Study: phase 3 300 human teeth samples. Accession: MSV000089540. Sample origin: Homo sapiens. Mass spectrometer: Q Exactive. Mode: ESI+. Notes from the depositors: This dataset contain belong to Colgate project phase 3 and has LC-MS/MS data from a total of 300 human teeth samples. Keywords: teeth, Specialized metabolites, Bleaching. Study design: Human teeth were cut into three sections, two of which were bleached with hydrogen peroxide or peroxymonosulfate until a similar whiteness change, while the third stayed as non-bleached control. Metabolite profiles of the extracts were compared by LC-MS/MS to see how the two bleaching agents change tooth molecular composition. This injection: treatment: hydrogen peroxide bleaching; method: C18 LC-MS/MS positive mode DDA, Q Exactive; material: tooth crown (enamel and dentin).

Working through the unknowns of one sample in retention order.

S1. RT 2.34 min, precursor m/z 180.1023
msms = [(86.0967, 0.231), (105.0337, 0.031, "C7H5O+ (loss of C3H9NO)"), (111.9687, 0.030), (122.0602, 0.037, "C7H8NO+ (loss of C3H6O)"), (123.0807, 0.069, "C8H11O+ (loss of C2H3NO)"), (134.0968, 0.159, "C9H12N+ (loss of CH2O2)"), (135.0805, 0.094, "C9H11O+ (loss of CH3NO)"), (138.0918, 0.040, "C8H12NO+ (loss of C2H2O)"), (151.1233, 0.051), (152.1074, 0.176, "C9H14NO+ (loss of CO)"), (162.0916, 0.216, "C10H12NO+ (loss of H2O)"), (163.0753, 0.036, "C10H11O2+ (loss of NH3)"), (163.1231, 0.031), (180.1022, 1.000, "precursor")]
Likely formula C10H13NO2 ([M+H]+, ion C10H14NO2+). Confidence 0.85.

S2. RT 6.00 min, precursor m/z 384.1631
msms = [(92.0262, 0.052), (107.9671, 0.033), (177.0914, 0.143, "C11H13O2+"), (178.0948, 0.032), (252.0692, 1.000, "C12H14NO3S+ (loss of C10H12)"), (253.0724, 0.272), (254.0644, 0.040, "C15H12NOS+ (loss of C7H14O2)")]
Likely formula C22H25NO3S ([M+H]+, ion C22H26NO3S+). Confidence 0.89.

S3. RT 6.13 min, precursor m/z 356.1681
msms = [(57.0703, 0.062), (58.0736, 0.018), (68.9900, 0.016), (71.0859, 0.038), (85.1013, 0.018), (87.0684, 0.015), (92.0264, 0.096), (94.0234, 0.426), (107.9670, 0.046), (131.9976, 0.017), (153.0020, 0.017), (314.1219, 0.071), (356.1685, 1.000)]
Mass differences fit C3H6 to 314.1219. Fragments with one fitting formula: 71.0859 C5H11+, 57.0703 C4H9+.

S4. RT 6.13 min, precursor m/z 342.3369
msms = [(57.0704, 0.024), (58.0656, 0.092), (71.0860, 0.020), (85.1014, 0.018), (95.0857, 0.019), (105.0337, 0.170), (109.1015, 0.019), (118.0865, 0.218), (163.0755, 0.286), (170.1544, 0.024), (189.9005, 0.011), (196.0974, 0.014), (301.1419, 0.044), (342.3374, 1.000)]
Likely formula C21H44NO2 ([M]+, ion C21H44NO2+).
